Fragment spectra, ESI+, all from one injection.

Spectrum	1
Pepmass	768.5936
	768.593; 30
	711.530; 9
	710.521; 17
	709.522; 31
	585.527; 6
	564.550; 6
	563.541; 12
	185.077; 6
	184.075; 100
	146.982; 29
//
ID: Tentatively the lipid PC O-36:4 (C44H82NO7P, [M+H]+). This scan alone may not settle the call. RT 11.5 min.
Fragment ions: 146.982: C4H4O4P+ | 564.550: C40H70N+ | 711.530: C41H76O7P+ (loss of C3H7N) | 768.593: precursor

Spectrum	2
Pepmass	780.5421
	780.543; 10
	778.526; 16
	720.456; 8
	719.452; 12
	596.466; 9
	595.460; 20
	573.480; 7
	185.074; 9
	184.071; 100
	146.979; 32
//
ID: Tentative composition C42H80NNaO8P+. This scan alone may not settle the call. RT 11.6 min.

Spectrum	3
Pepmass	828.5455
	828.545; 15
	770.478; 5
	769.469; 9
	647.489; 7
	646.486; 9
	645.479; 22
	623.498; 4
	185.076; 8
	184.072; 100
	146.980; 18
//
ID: Tentative composition C46H80NNaO8P+. RT 12.0 min.
Fragment ions: 146.980: C2H5NaO4P+ | 769.469: C43H71NaO8P+ (loss of C3H9N) | 828.545: precursor

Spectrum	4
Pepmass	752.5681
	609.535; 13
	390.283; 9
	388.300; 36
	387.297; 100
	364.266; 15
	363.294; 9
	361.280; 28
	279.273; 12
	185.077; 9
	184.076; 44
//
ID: No formula scored well. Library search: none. RT 12.4 min.

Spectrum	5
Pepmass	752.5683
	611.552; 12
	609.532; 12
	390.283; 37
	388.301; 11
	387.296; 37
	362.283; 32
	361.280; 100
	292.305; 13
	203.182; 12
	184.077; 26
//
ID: Losses from the precursor: C2H8NO4P to 611.552. No formula scored well. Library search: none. RT 12.5 min.

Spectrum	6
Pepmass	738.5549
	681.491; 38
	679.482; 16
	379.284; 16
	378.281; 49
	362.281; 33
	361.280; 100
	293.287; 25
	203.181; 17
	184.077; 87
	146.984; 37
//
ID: Losses from the precursor: C3H9N to 679.482. No formula scored well. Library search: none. RT 12.6 min.

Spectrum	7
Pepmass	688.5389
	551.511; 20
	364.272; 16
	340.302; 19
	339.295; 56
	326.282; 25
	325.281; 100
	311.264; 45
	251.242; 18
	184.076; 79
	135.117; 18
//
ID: By mass alone: 135.117 C10H15+. No formula scored well. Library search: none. RT 12.6 min.

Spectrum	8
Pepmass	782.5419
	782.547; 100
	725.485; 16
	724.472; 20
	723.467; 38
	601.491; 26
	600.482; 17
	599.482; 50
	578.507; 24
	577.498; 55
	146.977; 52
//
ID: Losses from the precursor: C3H9N to 723.467. No formula scored well. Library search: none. RT 16.2 min.

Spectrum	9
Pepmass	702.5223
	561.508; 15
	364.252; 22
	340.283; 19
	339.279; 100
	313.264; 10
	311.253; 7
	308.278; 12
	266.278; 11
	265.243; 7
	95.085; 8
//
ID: By mass alone: 95.085 C7H11+. No formula scored well. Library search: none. RT 16.2 min.

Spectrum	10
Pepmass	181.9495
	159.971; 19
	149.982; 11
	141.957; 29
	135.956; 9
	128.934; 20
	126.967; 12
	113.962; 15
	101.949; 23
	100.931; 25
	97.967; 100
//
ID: Likely inorganic or metal-containing ion. This scan alone may not settle the call. RT 16.7 min.

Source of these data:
Source: Homo sapiens
Acquired on: maXis
Study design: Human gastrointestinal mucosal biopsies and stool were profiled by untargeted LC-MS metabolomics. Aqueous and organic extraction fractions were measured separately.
Method: organic extract, maXis
Material: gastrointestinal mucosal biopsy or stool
Study: Human dataset
Repository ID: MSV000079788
